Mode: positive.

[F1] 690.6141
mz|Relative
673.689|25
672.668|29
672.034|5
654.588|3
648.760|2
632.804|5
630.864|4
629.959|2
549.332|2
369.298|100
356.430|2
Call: Best ion formula, uncertain: C47H80NO2+. This scan alone may not settle the call. Some main peaks are unassigned, so the spectrum may be mixed. Elutes at 72.2 min.

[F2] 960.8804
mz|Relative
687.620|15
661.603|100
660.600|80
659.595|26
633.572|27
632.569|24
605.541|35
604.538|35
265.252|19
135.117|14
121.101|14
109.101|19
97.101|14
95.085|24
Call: Composition C61H116NO6+; not identified further. The selected precursor is its M+2 isotope peak. Elutes at 72.6 min.

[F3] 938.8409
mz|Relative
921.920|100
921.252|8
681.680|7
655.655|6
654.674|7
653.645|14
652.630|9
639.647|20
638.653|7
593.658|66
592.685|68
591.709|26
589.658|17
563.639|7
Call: Best ion formula, uncertain: C61H110NO5+. The selected precursor is its M+2 isotope peak. Elutes at 72.2 min.

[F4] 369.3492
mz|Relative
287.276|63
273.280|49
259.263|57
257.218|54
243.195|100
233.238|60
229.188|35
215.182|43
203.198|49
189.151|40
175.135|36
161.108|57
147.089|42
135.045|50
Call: Composition C27H45+; not identified further. This scan alone may not settle the call. Some main peaks are unassigned, so the spectrum may be mixed. Elutes at 72.2 min.

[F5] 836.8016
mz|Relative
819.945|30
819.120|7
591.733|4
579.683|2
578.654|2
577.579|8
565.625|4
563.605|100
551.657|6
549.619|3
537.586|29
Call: Best ion formula, uncertain: C53H106NO5+. Elutes at 72.3 min.

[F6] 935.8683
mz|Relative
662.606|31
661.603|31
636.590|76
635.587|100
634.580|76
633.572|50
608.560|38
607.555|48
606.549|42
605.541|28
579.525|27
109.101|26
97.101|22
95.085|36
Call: Low-mass fragments fit 109.101 C8H13+, 97.101 C7H13+, 95.085 C7H11+. Elutes at 72.6 min.

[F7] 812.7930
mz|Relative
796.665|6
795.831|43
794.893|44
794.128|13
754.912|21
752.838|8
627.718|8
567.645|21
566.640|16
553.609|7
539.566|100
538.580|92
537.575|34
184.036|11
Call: Best ion formula, uncertain: C51H104NO5+. The selected precursor is its M+2 isotope peak. Elutes at 72.5 min.

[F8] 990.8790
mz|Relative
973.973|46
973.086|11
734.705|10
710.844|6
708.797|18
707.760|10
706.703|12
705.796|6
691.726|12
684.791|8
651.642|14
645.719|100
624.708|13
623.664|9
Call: Best ion formula, uncertain: C65H116NO5+. This scan alone may not settle the call. Elutes at 72.8 min.

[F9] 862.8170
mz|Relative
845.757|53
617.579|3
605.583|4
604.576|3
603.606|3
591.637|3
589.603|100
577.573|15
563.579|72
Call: Best ion formula, uncertain: C55H108NO5+. Elutes at 72.3 min.

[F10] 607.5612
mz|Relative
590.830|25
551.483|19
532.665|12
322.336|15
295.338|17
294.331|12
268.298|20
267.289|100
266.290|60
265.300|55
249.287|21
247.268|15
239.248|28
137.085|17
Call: Best ion formula, uncertain: C39H75O4+. This scan alone may not settle the call. Elutes at 72.6 min.

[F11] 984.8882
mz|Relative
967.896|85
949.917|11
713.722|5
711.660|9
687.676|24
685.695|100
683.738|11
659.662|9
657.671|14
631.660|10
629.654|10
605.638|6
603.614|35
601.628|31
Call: Best ion formula, uncertain: C63H118NO6+. Elutes at 72.7 min.

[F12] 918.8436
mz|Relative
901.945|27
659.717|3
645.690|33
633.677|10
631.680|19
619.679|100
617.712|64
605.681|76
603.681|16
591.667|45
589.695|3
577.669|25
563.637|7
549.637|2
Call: Best ion formula, uncertain: C58H112NO6+. This scan alone may not settle the call. Elutes at 72.2 min.

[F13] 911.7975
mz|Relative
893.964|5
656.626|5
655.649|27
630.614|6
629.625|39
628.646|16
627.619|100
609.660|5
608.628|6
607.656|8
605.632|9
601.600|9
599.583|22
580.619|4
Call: Best ion formula, uncertain: C57H108NaO6+. This scan alone may not settle the call. Elutes at 72.7 min.

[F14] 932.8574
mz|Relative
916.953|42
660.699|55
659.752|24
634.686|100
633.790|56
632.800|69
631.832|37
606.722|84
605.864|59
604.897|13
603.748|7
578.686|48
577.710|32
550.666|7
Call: Best ion formula, uncertain: C59H114NO6+. Elutes at 72.5 min.

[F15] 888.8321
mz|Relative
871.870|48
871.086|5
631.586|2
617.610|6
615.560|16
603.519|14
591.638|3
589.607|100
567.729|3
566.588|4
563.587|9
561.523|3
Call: Best ion formula, uncertain: C57H110NO5+. This scan alone may not settle the call. Elutes at 72.4 min.

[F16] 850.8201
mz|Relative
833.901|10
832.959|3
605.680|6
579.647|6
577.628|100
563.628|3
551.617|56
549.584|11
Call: Best ion formula, uncertain: C54H108NO5+. This scan alone may not settle the call. Elutes at 72.7 min.
Annotated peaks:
  577.628 = C40H81O+

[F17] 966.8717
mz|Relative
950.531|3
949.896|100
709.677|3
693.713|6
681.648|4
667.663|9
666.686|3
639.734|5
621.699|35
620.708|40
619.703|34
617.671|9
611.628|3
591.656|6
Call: Best ion formula, uncertain: C63H114NO5+. The selected precursor is its M+2 isotope peak. Elutes at 72.8 min.

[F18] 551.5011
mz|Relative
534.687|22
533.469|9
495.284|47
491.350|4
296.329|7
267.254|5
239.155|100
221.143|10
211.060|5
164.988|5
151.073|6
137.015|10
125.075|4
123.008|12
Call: Composition C35H67O4+; not identified further. This scan alone may not settle the call. Elutes at 72.2 min.

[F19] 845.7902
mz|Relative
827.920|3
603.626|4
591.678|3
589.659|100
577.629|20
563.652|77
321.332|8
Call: Best ion formula, uncertain: C55H105O5+. This scan alone may not settle the call. Elutes at 72.4 min.

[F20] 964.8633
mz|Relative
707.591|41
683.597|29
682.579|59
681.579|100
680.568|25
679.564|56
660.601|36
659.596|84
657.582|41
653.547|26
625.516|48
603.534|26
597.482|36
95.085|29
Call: Best ion formula, uncertain: C63H114NO5+. This scan alone may not settle the call. Elutes at 72.7 min.
Annotated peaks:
  683.597 = C45H79O4+
  681.579 = C45H77O4+
  679.564 = C45H75O4+
  659.596 = C43H79O4+
  657.582 = C43H77O4+
  653.547 = C43H73O4+
  625.516 = C41H69O4+
  603.534 = C39H71O4+
  95.085 = C7H11+

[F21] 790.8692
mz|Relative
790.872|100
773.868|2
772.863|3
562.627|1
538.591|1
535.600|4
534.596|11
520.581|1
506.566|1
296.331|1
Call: Tentatively N,N-dioctadecyloctadecan-1-amine oxide, CCCCCCCCCCCCCCCCCC[N+]([O-])(CCCCCCCCCCCCCCCCCC)CCCCCCCCCCCCCCCCCC or a related isomer (C54H111NO, [M+H]+). Elutes at 72.6 min.
Annotated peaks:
  790.872 = C54H112NO+ precursor
  772.863 = C54H110N+ loss of H2O
  562.627 = C39H80N+
  538.591 = C36H76NO+
  534.596 = C37H76N+
  520.581 = C36H74N+
  506.566 = C35H72N+
  296.331 = C20H42N+
Possible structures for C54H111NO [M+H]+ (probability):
  N,N-dioctadecyloctadecan-1-amine oxide, CCCCCCCCCCCCCCCCCC[N+]([O-])(CCCCCCCCCCCCCCCCCC)CCCCCCCCCCCCCCCCCC 0.60
  none of these 0.40

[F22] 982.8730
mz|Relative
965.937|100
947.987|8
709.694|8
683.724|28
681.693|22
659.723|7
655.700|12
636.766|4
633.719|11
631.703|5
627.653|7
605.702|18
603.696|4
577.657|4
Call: Best ion formula, uncertain: C63H116NO6+. This scan alone may not settle the call. Some main peaks are unassigned, so the spectrum may be mixed. Elutes at 72.3 min.

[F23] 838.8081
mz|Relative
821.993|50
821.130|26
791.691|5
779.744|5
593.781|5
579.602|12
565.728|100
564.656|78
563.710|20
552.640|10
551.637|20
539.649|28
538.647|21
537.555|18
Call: Best ion formula, uncertain: C53H106NO5+. The selected precursor is its M+2 isotope peak. Elutes at 72.4 min.

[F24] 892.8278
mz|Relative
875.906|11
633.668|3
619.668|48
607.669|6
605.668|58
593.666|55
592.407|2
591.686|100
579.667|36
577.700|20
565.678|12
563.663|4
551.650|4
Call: Composition C56H110NO6+; not identified further. This scan alone may not settle the call. Elutes at 72.2 min.

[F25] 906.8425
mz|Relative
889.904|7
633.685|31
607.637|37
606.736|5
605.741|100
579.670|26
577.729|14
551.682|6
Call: Best ion formula, uncertain: C57H112NO6+. This scan alone may not settle the call. Elutes at 72.5 min.

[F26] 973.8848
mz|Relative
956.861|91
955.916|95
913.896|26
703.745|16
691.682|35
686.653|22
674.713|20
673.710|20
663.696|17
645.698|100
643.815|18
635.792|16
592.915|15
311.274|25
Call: Best ion formula, uncertain: C61H117N2O6+. Another ion of the same compound would help confirm this. Elutes at 72.6 min.
Annotated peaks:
  956.861 = C61H114NO6+ loss of NH3
  703.745 = C47H95N2O+
  674.713 = C46H92NO+
  645.698 = C44H89N2+
  311.274 = C23H35+

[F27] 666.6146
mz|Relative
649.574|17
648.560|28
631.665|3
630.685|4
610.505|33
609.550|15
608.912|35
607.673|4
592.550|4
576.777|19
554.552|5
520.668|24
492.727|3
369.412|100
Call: Reads as inorganic or metal-containing ion. Elutes at 72.7 min.

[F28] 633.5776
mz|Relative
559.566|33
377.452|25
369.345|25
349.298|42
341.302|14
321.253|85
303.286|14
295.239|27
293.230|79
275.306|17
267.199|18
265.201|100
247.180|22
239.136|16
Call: Best ion formula, uncertain: C41H77O4+. This scan alone may not settle the call. Elutes at 72.6 min.

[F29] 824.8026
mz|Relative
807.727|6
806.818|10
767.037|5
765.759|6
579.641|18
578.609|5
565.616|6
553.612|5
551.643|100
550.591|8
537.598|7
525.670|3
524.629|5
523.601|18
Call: Best ion formula, uncertain: C52H106NO5+. Elutes at 72.8 min.

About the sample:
Source: Homo sapiens
Acquired on: LTQ Orbitrap Velos
Sample metadata: method: lipidomics, positive mode; material: Calu-3 2B4 cells; time: 0 hours; treatment: MERS-CoV expressing RFP infection
Study: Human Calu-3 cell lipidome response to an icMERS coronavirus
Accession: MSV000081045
